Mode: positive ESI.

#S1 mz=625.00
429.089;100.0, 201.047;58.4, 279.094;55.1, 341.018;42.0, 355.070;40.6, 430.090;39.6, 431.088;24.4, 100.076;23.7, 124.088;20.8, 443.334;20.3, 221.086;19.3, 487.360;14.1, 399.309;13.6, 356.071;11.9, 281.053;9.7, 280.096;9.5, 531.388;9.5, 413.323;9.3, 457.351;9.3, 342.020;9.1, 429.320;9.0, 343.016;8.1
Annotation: Reads as siloxane background ion. Estimated probability 0.95. tR 14.3 min.

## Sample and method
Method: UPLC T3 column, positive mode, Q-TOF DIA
Run type: pooled QC
Dataset: CoverCrop RootExudates LCMS/MS DIA
